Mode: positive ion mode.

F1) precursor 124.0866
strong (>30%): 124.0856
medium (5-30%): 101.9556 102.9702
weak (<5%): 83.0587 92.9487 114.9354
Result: Tentative composition C6H10N3+. Elutes at 7.2 min.

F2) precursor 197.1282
strong (>30%): 197.1280 [C10H17N2O2+ precursor]
medium (5-30%): 74.9383 122.0973 [C8H12N+ loss of C2H5NO2] 141.1397 [C8H17N2+ loss of C2O2] 154.9683 155.9325 168.0690 169.1346 [C9H17N2O+ loss of CO]
Result: Ion C10H17N2O2+, likely [M+H]+ of C10H16N2O2; structure open. Elutes at 7.3 min.
Chance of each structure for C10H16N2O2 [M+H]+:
3-ethyl-1-(2-methylcyclopropyl)piperazine-2,5-dione, CCC1NC(=O)CN(C2CC2C)C1=O, p=12%
9-ethyl-6,9-diazaspiro[4.5]decane-7,10-dione, CCN1CC(=O)NC2(CCCC2)C1=O, p=6%
CCCC1NC(=O)C2CCCN2C1=O, p=5%
other, p=77%

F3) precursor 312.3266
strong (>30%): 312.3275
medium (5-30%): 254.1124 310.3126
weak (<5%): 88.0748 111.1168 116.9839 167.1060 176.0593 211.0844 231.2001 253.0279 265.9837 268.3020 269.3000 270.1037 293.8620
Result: Tentative composition C20H42NO+. Elutes at 7.3 min.

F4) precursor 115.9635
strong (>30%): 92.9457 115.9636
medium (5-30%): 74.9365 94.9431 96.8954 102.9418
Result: Likely inorganic or metal-containing ion. This scan alone may not settle the call. Elutes at 7.4 min.

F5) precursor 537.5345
strong (>30%): 282.2788 [C18H36NO+] 299.3062 [C18H39N2O+]
medium (5-30%): 281.2968 [C18H37N2+] 283.2820 300.3119 537.5367 [C34H69N2O2+ precursor]
Result: [M+H]+ of C34H68N2O2; a weak lead is N-[2-(hexadecanoylamino)ethyl]hexadecanamide, CCCCCCCCCCCCCCCC(=O)NCCNC(=O)CCCCCCCCCCCCCCC or something close to it. Likely class: Fatty Acyls. Elutes at 7.5 min.
Chance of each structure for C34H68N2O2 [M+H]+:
N-[2-(hexadecanoylamino)ethyl]hexadecanamide, CCCCCCCCCCCCCCCC(=O)NCCNC(=O)CCCCCCCCCCCCCCC, p=68%
other, p=32%

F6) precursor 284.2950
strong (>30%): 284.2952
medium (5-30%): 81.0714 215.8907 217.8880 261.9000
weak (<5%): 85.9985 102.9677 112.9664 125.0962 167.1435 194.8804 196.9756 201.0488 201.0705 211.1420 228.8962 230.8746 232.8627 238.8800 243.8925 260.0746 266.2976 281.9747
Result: Tentative composition C18H38NO+. Elutes at 7.7 min.

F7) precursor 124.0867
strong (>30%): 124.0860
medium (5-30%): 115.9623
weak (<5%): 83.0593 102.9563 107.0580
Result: Ion C6H10N3+, likely [M+H]+ of C6H9N3; structure open. Elutes at 7.7 min.

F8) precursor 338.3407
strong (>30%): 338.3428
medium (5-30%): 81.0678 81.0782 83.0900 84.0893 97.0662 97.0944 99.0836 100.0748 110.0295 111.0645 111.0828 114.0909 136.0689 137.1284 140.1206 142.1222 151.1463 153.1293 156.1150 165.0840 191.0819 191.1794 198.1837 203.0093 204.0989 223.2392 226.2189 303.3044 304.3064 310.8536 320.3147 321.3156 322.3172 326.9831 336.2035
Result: Tentative composition C22H44NO+. Elutes at 7.7 min.

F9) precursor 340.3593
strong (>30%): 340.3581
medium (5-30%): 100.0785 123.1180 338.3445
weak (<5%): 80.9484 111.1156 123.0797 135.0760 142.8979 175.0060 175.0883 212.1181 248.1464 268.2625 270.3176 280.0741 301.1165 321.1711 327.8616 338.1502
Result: Tentative composition C22H46NO+. This scan alone may not settle the call. Elutes at 8.0 min.

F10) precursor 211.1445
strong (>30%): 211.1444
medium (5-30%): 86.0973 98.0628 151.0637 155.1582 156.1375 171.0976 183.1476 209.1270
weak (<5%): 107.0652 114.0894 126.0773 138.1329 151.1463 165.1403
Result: [M+H]+ of C11H18N2O2; a weak lead is Cyclo(proline-leucine), CC(C)CC1NC(=O)C2CCCN2C1=O or something close to it. Elutes at 8.4 min.

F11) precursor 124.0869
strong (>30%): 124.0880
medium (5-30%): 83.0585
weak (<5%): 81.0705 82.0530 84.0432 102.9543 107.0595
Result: Ion formula C6H10N3+; adduct and structure open. This scan alone may not settle the call. Elutes at 8.5 min.

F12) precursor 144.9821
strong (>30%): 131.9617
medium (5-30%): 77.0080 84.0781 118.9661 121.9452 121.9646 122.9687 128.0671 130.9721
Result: Tentative composition C2H7ClO3P+. This scan alone may not settle the call. Some main peaks are unassigned, so the spectrum may be mixed. Elutes at 8.6 min.

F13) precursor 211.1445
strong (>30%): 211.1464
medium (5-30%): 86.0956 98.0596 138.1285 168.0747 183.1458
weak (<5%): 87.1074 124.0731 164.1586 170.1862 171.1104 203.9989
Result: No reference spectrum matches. No confident formula. By mass alone: 138.1285 C9H16N+, 86.0956 C5H12N+. Commonly read as 86.0956 (leucine or isoleucine immonium), though other structures fit. Elutes at 8.9 min.

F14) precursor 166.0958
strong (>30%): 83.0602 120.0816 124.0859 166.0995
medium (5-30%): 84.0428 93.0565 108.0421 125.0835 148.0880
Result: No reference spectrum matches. No confident formula. Neutral losses: C2H2O to 124.0859. By mass alone: 83.0602 C4H7N2+. Elutes at 9.1 min.

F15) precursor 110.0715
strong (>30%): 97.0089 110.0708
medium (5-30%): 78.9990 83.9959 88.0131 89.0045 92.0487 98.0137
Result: Ion formula C5H8N3+; adduct and structure open. This scan alone may not settle the call. Elutes at 9.1 min.

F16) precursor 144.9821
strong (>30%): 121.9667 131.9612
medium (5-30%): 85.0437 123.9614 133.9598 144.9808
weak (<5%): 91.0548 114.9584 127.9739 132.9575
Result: Likely inorganic or metal-containing ion. Elutes at 9.3 min.

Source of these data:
Study organism: Homo sapiens
Mass spectrometer: maXis
Preparation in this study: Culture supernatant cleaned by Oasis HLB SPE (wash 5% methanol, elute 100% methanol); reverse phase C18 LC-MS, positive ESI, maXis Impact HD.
Material: culture supernatant
Extract: SPE, 100% methanol elution
Method: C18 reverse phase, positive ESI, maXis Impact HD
Strain: Rhodococcus erythropolis SK121
Medium: reinforced clostridial medium
Setting: aerobic
Title: HMP cultures full set
MassIVE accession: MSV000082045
